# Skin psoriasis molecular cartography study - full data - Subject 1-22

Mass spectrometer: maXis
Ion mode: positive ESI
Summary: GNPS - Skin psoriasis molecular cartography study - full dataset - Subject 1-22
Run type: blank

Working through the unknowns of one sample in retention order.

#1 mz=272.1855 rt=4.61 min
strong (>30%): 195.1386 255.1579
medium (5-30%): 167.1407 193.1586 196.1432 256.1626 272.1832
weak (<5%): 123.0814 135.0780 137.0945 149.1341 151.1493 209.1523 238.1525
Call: Best ion formula, uncertain: C14H26NO4+. This scan alone may not settle the call. Confidence 0.83.
Peak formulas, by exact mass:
272.1832 = precursor
255.1579 = C14H23O4+ loss of NH3
195.1386 = C12H19O2+ loss of C2H7NO2
193.1586 = C13H21O+ loss of CH5NO3
123.0814 = C8H11O+

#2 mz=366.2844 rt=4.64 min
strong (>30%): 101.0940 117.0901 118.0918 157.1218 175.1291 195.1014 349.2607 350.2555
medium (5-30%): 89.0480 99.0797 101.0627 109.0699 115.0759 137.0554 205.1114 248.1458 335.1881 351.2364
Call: Composition C18H40NO6+; not identified further. This scan alone may not settle the call.

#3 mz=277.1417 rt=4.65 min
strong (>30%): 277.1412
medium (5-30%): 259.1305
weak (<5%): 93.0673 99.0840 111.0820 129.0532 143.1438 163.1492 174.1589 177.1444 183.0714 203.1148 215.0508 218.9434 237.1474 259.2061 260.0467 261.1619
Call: Best ion formula, uncertain: C14H22NaO4+. This ion alone may not settle the call.

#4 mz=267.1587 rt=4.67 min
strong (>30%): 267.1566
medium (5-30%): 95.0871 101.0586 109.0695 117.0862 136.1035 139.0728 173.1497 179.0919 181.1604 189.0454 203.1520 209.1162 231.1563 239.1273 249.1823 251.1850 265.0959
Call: Best ion formula, uncertain: C15H23O4+.

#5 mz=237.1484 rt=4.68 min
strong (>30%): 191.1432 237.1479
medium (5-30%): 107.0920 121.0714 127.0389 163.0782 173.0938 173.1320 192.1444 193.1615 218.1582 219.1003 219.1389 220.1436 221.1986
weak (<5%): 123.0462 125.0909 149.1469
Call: Ion C14H21O3+, likely [M+H]+ of C14H20O3; structure open. Confidence 0.77.
Peak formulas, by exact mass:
237.1479 = precursor
219.1389 = C14H19O2+ loss of H2O
191.1432 = C13H19O+ loss of CH2O2
173.1320 = C13H17+ loss of CH2O2 + H2O
127.0389 = C6H7O3+

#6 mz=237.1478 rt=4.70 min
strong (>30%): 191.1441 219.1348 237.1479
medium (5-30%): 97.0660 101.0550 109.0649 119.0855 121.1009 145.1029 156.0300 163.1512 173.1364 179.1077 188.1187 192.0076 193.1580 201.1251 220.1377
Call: Ion C14H21O3+, likely [M+H]+ of C14H20O3; structure open. Confidence 0.73.
Peak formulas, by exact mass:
237.1479 = precursor
193.1580 = C13H21O+ loss of CO2
191.1441 = C13H19O+ loss of CH2O2
188.1187 = C13H16O+•
179.1077 = C11H15O2+ loss of C3H6O
121.1009 = C9H13+
119.0855 = C9H11+
109.0649 = C7H9O+

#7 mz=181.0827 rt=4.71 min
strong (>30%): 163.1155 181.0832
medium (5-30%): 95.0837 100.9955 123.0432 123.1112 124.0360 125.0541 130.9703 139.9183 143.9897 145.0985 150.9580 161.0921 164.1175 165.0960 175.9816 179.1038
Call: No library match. No formula scored well.

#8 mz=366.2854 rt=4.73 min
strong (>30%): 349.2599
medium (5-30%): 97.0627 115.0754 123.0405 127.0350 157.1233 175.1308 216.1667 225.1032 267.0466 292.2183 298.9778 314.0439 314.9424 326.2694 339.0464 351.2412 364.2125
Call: Composition C18H40NO6+; not identified further. This scan alone may not settle the call.

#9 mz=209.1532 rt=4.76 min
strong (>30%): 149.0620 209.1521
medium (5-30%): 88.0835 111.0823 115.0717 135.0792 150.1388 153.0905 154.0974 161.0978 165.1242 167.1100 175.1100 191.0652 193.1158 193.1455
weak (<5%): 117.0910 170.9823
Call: Best ion formula, uncertain: C13H21O2+. This ion alone may not settle the call.

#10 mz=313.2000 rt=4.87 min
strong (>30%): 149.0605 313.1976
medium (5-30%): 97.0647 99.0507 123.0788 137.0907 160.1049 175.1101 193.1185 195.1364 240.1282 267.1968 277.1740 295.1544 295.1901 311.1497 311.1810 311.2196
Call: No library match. Candidate ion formulas, none certain: C17H29O5+ (33% of fragment height). Assuming C17H29O5+: assigned ions: 295.1901 C17H27O4+, 267.1968 C16H27O3+, 195.1364 C12H19O2+, 149.0605 C9H9O2+, 97.0647 C6H9O+. Neutral losses: H2O to 295.1901.

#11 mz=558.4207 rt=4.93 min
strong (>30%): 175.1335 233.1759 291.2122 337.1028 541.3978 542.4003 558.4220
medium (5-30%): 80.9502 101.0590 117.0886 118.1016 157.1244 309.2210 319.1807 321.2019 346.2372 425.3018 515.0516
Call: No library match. No formula scored well.

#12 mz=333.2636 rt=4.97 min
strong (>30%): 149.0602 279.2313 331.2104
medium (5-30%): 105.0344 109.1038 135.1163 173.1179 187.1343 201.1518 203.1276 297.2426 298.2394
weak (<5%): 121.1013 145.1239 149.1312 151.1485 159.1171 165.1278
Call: Ion C18H37O5+, likely [M+H]+ of C18H36O5; structure open.

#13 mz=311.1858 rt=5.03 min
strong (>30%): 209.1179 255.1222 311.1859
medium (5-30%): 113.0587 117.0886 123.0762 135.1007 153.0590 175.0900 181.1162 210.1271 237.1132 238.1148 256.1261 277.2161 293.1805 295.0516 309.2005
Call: Ion C17H27O5+, likely [M+H]+ of C17H26O5; structure open. This scan alone may not settle the call. Confidence 0.71.
Peak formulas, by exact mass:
311.1859 = precursor
255.1222 = C13H19O5+ loss of C4H8
237.1132 = C13H17O4+ loss of C4H10O
209.1179 = C12H17O3+
135.1007 = C6H15O3+
113.0587 = C6H9O2+

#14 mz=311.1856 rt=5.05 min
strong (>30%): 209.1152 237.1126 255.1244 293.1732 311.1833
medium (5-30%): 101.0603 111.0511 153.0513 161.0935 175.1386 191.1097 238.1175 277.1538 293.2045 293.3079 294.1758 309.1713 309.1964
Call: Ion C17H27O5+, likely [M+H]+ of C17H26O5; structure open. Confidence 0.77.
Peak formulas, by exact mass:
311.1833 = precursor
293.1732 = C17H25O4+ loss of H2O
255.1244 = C13H19O5+ loss of C4H8
237.1126 = C13H17O4+ loss of C4H10O
101.0603 = C5H9O2+

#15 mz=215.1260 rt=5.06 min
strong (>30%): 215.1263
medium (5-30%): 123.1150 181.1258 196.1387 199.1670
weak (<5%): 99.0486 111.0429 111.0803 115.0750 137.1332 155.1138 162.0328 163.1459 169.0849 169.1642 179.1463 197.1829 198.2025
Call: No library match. No formula scored well. Neutral losses: C2H6O to 169.0849.
